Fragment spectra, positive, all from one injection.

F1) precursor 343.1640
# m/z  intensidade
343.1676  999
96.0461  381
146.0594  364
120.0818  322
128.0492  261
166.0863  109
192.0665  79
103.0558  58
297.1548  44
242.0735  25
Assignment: C19H23N2O4+; most likely C19H22N2O4 as [M+H]+. No structure assigned. (p = 0.81). Eluted at 9.8 min.
Peak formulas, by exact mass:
  343.1676 C19H23N2O4+ precursor
  192.0665 C10H10NO3+
  166.0863 C9H12NO2+
  146.0594 C9H8NO+
  128.0492 C9H6N+
  120.0818 C8H10N+

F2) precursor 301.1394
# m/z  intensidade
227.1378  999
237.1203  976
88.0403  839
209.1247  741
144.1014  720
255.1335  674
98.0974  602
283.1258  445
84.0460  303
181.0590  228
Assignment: Best ion formula, uncertain: C13H21N2O6+. (p = 0.80). Eluted at 9.7 min.
Peak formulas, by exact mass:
  255.1335 C12H19N2O4+ loss of CH2O2
  227.1378 C11H19N2O3+ loss of C2H2O3
  144.1014 C7H14NO2+
  98.0974 C6H12N+
  88.0403 C3H6NO2+

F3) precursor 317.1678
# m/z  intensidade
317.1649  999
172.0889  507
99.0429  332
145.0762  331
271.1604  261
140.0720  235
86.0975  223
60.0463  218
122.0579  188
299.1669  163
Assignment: Low-mass fragments fit 86.0975 C5H12N+. Commonly read as 86.0975 (leucine or isoleucine immonium), though other structures fit. Formula: undetermined. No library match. Eluted at 9.8 min.

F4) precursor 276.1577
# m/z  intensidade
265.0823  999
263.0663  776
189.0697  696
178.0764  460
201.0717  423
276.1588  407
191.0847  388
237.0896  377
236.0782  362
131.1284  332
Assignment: Low-mass fragments fit 131.1284 C5H15N4+. Formula: undetermined. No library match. Eluted at 9.6 min.

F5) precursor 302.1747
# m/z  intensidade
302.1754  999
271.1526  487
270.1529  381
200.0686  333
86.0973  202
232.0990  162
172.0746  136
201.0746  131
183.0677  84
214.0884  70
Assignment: Best ion formula, uncertain: C18H24NO3+. The call may need more than this one scan. Eluted at 9.6 min.

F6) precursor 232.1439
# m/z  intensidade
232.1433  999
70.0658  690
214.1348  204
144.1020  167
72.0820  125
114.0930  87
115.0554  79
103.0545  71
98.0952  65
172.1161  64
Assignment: Precursor loses H2O to 214.1348. Formula candidates: C13H18N3O+ (45% of fragment height). Top candidate: [M+H]+ of C13H17N3O. If C13H18N3O+: fragment formulas: 214.1348 C13H16N3+, 115.0554 C9H7+, 103.0545 C8H7+, 72.0820 C4H10N+, 70.0658 C4H8N+. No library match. Eluted at 9.8 min.

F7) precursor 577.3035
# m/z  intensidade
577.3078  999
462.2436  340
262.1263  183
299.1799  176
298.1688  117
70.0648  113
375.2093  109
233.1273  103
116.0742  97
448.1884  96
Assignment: C28H42N5O8+; most likely C28H41N5O8 as [M+H]+. No structure assigned. Class: Polypeptides. The selected precursor is its M+1 isotope peak. (p = 0.88). Eluted at 9.6 min.

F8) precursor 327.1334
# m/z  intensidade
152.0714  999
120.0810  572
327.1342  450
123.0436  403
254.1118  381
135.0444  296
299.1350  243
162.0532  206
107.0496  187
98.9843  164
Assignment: Tentatively O=C1NC(Cc2ccc(O)c(O)c2)C(=O)NC1Cc1ccccc1 or a related isomer (C18H18N2O4, [M+H]+). Class: Carboxylic acids and derivatives. (p = 0.50). Eluted at 9.6 min.
Chance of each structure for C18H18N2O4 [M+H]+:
  O=C1NC(Cc2ccc(O)c(O)c2)C(=O)NC1Cc1ccccc1 11%
  none of these 89%
Peak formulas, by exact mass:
  327.1342 C18H19N2O4+ precursor
  152.0714 C8H10NO2+
  135.0444 C8H7O2+
  123.0436 C7H7O2+
  120.0810 C8H10N+
  107.0496 C7H7O+

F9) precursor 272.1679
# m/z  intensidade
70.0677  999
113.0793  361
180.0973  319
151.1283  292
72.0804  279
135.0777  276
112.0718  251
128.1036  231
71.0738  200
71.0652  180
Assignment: Low-mass fragments fit 72.0804 C4H10N+. Formula: undetermined. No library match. Eluted at 9.6 min.

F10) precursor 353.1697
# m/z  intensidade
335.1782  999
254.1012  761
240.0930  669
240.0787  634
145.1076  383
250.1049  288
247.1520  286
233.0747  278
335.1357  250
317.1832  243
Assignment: Low-mass fragments fit 145.1076 C5H13N4O+. Formula: undetermined. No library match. Eluted at 9.6 min.

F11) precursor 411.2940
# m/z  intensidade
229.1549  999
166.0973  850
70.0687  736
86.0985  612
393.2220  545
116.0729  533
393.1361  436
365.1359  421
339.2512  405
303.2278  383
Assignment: Formula: undetermined. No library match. Eluted at 9.7 min.

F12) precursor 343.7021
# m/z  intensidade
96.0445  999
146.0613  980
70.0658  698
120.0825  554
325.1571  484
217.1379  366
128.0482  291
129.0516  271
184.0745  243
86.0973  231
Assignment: Low-mass fragments fit 86.0973 C5H12N+, 70.0658 C4H8N+. Commonly read as 70.0658 (proline immonium), though other structures fit. Formula: undetermined. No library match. Eluted at 9.7 min.

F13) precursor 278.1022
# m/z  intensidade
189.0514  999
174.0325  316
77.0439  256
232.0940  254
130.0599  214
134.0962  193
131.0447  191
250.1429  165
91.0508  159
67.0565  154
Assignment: Best ion formula, uncertain: C14H16NO5+. Much of the strong signal is not assigned to this ion. Eluted at 9.7 min.

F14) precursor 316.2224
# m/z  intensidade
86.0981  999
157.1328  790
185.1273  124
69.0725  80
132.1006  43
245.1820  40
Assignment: Ion formula C15H30N3O4+; adduct and structure open. A better scan would help confirm this. Much of the strong signal is not assigned to this ion. Eluted at 9.7 min.

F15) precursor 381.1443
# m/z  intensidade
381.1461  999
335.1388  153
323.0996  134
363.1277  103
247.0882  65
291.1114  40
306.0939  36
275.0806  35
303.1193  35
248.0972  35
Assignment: Best ion formula, uncertain: C21H21N2O5+. A better scan would help confirm this. Eluted at 9.7 min.

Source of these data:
Source given for the study: vinegar
Instrument: Agilent 5977B,  TripleTOF5600
Sample metadata: material: commercial vinegar
Project: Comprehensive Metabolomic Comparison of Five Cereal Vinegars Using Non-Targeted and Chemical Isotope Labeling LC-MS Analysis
Keywords: GC-MS, LC-MS
Accession: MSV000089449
